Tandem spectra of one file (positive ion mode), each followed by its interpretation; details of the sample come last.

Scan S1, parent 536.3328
m/z 105.0699;3%  107.0855;39%[C8H11+]  119.0855;6%[C9H11+]  131.0855;5%[C10H11+]  133.1011;10%[C10H13+]  135.1167;3%  161.0961;7%[C11H13O+]  161.1325;37%[C12H17+]  171.1168;3%  188.1069;20%[C12H14NO+]  189.1273;100%[C13H17O+]  190.1306;7%  220.1332;7%[C13H18NO2+]  300.1593;3%  330.2062;5%[C20H28NO3+]  376.2270;9%[C25H30NO2+]  408.2532;16%[C26H34NO3+]  426.2637;5%[C26H36NO4+].
Result: [M+NH4]+ of C28H42N2O7; probably EH21A2, COC1CCC=C(C)C(=O)Nc2cc(O)cc(c2)CC(C)CC(OC)C(O)C(C)C=C(C)C1OC(N)=O or a near isomer. (p = 0.87). RT 4.2 min.
Chance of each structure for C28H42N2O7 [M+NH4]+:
EH21A2, COC1CCC=C(C)C(=O)Nc2cc(O)cc(c2)CC(C)CC(OC)C(O)C(C)C=C(C)C1OC(N)=O, p=10%
not listed, p=90%

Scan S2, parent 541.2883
m/z 189.1274;6%[C13H17O+]  480.2721;100%[C27H39NNaO5+ loss of CH3NO2]  481.2754;16%  497.2985;12%[C27H42N2NaO5+ loss of CO2]  541.2883;23%[C28H42N2NaO7+ (precursor)].
Result: The ion is C28H42N2NaO7+. (p = 0.99). RT 4.2 min.

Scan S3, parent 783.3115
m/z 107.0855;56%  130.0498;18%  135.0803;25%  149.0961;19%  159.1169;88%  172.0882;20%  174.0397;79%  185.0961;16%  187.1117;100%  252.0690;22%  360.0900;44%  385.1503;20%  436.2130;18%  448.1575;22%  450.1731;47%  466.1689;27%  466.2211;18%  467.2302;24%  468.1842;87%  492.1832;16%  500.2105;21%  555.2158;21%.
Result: Fragments with one fitting formula: 159.1169 C12H15+, 149.0961 C10H13O+, 130.0498 C5H8NO3+, 107.0855 C8H11+. RT 4.2 min.

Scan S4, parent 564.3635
m/z 107.0855;34%[C8H11+]  119.0855;5%[C9H11+]  131.0856;5%[C10H11+]  133.1012;9%[C10H13+]  135.1168;4%[C10H15+]  161.0962;6%[C11H13O+]  161.1325;31%[C12H17+]  188.1070;18%[C12H14NO+]  189.1274;100%[C13H17O+]  190.1307;6%  220.1333;7%[C13H18NO2+]  274.1436;4%  330.2063;4%[C20H28NO3+]  376.2272;9%  408.2533;17%  409.2567;3%  426.2635;6%.
Result: [M+NH4]+ of C30H46N2O7; a weak lead is CCc1c(O)cc2cc1CC(C)CC(OC)C(O)C(C)C=C(C)C(OC(N)=O)C(OC)CCC=C(C)C(=O)N2 or something close to it. (p = 0.51). RT 4.2 min.

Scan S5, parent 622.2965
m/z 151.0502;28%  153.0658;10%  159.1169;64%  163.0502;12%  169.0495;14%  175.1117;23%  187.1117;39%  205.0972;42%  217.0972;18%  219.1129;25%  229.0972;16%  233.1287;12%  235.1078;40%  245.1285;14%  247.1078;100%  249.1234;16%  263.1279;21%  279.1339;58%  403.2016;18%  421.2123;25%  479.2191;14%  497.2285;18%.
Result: Fragments with one fitting formula: 159.1169 C12H15+. RT 4.2 min.

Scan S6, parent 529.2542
m/z 147.0806;6%[C10H11O+]  151.0503;14%[C7H7N2O2+]  159.1171;8%[C12H15+]  163.0502;13%[C8H7N2O2+]  175.1118;15%[C12H15O+]  187.1116;6%[C13H15O+]  205.0972;17%[C11H13N2O2+]  217.0973;14%[C12H13N2O2+]  219.1128;21%[C12H15N2O2+]  220.0969;6%[C12H14NO3+]  229.0972;19%[C13H13N2O2+]  233.1285;12%[C13H17N2O2+]  245.1290;7%[C14H17N2O2+]  247.1078;100%[C13H15N2O3+]  248.1116;6%  261.1237;9%[C14H17N2O3+]  279.1341;45%[C14H19N2O4+]  403.2017;9%[C25H27N2O3+]  421.2126;10%[C25H29N2O4+]  479.2173;6%[C27H31N2O6+ loss of CH6O2]  497.2287;11%[C27H33N2O7+ loss of CH4O]  529.2567;6%[C28H37N2O8+ (precursor)].
Result: Tentative composition C28H37N2O8+. (p = 0.54). RT 4.2 min.

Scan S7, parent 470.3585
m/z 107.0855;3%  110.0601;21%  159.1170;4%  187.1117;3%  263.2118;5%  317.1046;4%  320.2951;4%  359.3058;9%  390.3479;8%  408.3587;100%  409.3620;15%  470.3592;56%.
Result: Fragments with one fitting formula: 110.0601 C6H8NO+. Tentative formulas, best first: C25H48N3O5+ (score 0.27, explains 85%). RT 4.2 min.

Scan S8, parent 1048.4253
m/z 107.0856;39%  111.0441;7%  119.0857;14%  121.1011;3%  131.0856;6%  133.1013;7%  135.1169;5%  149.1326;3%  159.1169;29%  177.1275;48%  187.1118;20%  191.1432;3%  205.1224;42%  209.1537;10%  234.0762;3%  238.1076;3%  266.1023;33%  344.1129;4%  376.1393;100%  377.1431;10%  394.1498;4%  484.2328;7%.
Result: Fragments with one fitting formula: 159.1169 C12H15+, 133.1013 C10H13+, 131.0856 C10H11+, 119.0857 C9H11+, 111.0441 C6H7O2+, 107.0856 C8H11+. RT 4.2 min.

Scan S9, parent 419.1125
m/z 141.0182;15%[C6H5O4+]  243.0804;3%  261.0910;23%[C18H13O2+]  262.0976;3%  277.0859;12%[C18H13O3+]  289.0858;100%[C19H13O3+]  290.0891;10%.
Result: Tentative composition C24H19O7+. Another ion of the same compound would help confirm this. (p = 0.80). RT 4.2 min.

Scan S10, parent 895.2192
m/z 153.0160;4%  289.0861;7%[C19H13O3+]  300.0758;6%  301.0833;4%[C18H14NaO3+]  311.0681;14%[C19H12NaO3+]  332.1281;3%  343.0942;24%[C20H16NaO4+]  441.0950;5%  459.1052;100%  460.1089;12%.
Result: C48H40NaO16+; most likely C24H20O8 as [2M+Na]+. No structure assigned. Another ion of the same compound would help confirm this. (p = 0.75). RT 4.2 min.

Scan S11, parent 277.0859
m/z 115.0755;4%  123.0803;2%  125.0597;1%  155.0701;3%  157.0498;7%  157.1225;2%  183.0440;5%[C12H7O2+ loss of C6H6O]  183.1017;1%  184.0520;1%  190.9867;1%  195.1377;1%  199.0390;8%[C12H7O3+ loss of C6H6]  215.1181;1%  216.1217;1%  221.0964;2%[C16H13O+ loss of C2O2]  231.0806;8%[C17H11O+ loss of CH2O2]  235.1304;2%  249.0911;5%[C17H13O2+ loss of CO]  259.0755;22%[C18H11O2+ loss of H2O]  259.1171;1%  260.0791;1%  277.0860;100%[C18H13O3+ (precursor)].
Result: C18H13O3+; most likely C18H12O3 as [M+H]+. No structure assigned. (p = 0.84). RT 4.2 min.

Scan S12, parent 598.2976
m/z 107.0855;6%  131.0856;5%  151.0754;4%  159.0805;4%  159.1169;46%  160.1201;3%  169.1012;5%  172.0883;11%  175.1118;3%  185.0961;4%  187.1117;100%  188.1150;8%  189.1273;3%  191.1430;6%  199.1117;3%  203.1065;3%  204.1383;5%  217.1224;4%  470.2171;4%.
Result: Fragments with one fitting formula: 159.1169 C12H15+, 107.0855 C8H11+. Tentative formulas, best first: C28H44N3O11+ (score 0.08, explains 100%). RT 4.2 min.

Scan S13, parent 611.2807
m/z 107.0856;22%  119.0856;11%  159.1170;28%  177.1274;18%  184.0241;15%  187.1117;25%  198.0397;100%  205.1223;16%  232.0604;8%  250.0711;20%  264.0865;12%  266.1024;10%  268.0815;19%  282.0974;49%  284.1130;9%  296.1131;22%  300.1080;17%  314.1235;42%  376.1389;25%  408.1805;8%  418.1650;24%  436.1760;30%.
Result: Fragments with one fitting formula: 159.1170 C12H15+, 119.0856 C9H11+, 107.0856 C8H11+. RT 4.2 min.

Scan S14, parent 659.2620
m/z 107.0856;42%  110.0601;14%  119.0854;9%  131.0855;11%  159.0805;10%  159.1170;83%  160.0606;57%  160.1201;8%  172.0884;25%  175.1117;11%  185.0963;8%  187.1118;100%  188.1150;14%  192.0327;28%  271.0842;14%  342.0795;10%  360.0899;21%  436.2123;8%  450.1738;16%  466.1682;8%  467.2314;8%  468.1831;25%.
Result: Fragments with one fitting formula: 159.1170 C12H15+, 131.0855 C10H11+, 119.0854 C9H11+, 110.0601 C6H8NO+, 107.0856 C8H11+. RT 4.3 min.

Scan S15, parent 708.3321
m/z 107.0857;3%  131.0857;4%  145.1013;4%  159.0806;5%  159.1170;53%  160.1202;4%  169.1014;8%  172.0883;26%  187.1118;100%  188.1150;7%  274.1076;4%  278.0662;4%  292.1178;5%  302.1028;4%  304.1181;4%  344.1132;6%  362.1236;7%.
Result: Fragments with one fitting formula: 169.1014 C13H13+, 159.1170 C12H15+. RT 4.3 min.

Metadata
Source: Streptomyces sp.
Mass spectrometer: Q Exactive
Preparation in this study: Strains grown 14 days at 28 C on solid ISP-2 in 96-deep-well plates, extracted with methanol by sonication, dried, redissolved in 50% methanol. Kinetex C18 UHPLC, Q Exactive, positive mode DDA.
This injection: extract: methanol; method: C18 reversed phase, positive mode DDA, Q Exactive; medium: ISP-2 agar; time: 14 days; material: culture extract
Title: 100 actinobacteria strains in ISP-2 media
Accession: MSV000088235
